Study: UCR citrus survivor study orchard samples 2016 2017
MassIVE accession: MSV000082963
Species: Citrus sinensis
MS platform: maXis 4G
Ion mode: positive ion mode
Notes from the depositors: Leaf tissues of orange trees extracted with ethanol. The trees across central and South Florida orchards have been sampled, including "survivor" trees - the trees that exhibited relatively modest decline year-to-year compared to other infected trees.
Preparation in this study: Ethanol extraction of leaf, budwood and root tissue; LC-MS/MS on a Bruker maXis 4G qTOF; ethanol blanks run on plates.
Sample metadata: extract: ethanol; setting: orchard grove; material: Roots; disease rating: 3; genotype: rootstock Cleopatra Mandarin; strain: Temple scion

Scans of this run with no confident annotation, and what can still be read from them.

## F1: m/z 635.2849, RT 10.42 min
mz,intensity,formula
152.891,23,
231.087,27,
309.116,22,
403.187,27,
406.938,27,
413.819,29,
416.171,27,
423.832,30,
433.160,23,C26H25O6+
446.210,66,
447.226,49,
461.194,27,
473.202,47,C35H25N2+ loss of C2H14N2O6
474.207,45,C32H28NO3+ loss of C5H11N3O3
475.211,28,
487.213,23,
487.250,27,
501.223,32,C31H33O6+ loss of C6H6N4
519.245,32,C30H35N2O6+ loss of C7H4N2
520.084,34,
526.842,24,
533.245,32,C34H33N2O4+ loss of C3H6N2O2
546.229,25,C35H32NO5+ loss of C2H7N3O
547.225,37,
547.275,26,
548.228,38,
548.273,42,
551.502,34,
560.236,27,
575.269,191,C35H35N4O4+ loss of C2H4O2
576.265,60,
589.237,23,C36H33N2O6+ loss of CH6N2
601.671,26,
604.272,22,
607.274,37,
635.285,999,C37H39N4O6+ precursor
What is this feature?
Ion C37H39N4O6+, likely [M+H]+ of C37H38N4O6; structure open. This scan alone may not settle the call.

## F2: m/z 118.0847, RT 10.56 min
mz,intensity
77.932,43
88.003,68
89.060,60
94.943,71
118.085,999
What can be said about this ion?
Reads as inorganic or metal-containing ion. This scan alone may not settle the call.

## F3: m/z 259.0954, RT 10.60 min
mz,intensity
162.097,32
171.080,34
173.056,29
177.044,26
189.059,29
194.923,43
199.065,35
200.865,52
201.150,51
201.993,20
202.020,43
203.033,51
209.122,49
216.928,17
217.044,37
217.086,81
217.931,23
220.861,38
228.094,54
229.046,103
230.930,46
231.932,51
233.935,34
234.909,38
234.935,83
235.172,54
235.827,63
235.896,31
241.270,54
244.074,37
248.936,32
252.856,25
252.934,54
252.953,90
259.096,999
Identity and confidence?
Composition C15H15O4+; not identified further. This scan alone may not settle the call.

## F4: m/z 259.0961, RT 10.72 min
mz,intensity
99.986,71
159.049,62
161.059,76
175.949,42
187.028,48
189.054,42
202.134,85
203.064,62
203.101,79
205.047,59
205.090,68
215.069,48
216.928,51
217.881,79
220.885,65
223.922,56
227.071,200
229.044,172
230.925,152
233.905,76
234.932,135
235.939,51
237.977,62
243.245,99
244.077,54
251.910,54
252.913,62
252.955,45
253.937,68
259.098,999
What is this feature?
Ion formula probably C15H15O4+.

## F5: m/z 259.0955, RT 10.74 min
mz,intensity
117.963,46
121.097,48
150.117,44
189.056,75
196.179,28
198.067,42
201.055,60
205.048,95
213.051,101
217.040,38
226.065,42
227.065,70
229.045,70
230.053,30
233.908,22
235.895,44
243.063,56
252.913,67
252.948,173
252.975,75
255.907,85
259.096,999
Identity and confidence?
Composition C15H15O4+; not identified further. This scan alone may not settle the call.

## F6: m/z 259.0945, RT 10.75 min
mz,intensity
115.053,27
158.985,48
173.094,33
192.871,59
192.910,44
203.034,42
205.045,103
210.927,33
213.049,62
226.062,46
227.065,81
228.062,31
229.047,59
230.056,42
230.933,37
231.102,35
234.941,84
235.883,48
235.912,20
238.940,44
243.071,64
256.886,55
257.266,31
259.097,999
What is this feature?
Composition C15H15O4+; not identified further. This scan alone may not settle the call.

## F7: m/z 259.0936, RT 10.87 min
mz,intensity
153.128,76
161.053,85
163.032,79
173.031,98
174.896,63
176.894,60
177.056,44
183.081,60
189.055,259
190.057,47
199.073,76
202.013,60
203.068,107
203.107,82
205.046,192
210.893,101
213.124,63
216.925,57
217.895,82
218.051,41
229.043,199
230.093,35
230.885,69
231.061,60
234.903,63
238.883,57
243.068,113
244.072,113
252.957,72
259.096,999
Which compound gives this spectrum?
Ion formula probably C13H16NaO4+.

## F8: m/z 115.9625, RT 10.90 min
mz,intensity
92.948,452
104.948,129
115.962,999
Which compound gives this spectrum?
Reads as inorganic or metal-containing ion. This scan alone may not settle the call.

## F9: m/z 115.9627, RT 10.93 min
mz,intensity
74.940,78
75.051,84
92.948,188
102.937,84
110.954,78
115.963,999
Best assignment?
Reads as inorganic or metal-containing ion. This scan alone may not settle the call.

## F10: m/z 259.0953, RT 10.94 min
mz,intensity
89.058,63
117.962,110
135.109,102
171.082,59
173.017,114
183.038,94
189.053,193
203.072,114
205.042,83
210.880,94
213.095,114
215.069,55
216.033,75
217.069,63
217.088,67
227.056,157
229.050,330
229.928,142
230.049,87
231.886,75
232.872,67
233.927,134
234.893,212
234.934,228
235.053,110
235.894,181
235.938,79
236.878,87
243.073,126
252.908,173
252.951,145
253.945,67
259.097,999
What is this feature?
Composition C15H15O4+; not identified further. This scan alone may not settle the call. Some main peaks are unassigned, so the spectrum may be mixed.

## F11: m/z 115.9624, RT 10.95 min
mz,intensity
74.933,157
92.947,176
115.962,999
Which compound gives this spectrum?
Reads as inorganic or metal-containing ion. This scan alone may not settle the call.

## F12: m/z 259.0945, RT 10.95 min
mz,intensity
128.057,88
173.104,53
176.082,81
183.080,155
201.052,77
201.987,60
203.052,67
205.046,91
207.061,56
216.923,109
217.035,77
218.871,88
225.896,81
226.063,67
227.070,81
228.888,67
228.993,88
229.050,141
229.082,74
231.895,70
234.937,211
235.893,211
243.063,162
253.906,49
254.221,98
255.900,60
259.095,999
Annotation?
Composition C15H15O4+; not identified further. This scan alone may not settle the call.

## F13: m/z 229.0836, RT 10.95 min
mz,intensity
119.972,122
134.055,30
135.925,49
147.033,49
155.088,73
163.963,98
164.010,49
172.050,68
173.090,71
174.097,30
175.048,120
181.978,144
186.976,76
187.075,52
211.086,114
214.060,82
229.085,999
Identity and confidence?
Composition C14H13O3+; not identified further. This scan alone may not settle the call.

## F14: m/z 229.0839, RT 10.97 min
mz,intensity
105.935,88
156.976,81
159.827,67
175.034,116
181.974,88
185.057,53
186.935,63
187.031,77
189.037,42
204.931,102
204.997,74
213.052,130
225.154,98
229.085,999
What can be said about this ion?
Composition C14H13O3+; not identified further. This scan alone may not settle the call.

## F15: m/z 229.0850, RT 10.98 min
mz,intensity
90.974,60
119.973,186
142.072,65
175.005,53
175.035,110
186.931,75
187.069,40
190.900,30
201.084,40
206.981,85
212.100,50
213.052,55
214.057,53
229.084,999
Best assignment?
Composition C14H13O3+; not identified further. This scan alone may not settle the call.

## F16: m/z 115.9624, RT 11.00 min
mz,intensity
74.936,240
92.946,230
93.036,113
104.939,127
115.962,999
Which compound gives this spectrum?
Reads as inorganic or metal-containing ion. This scan alone may not settle the call.
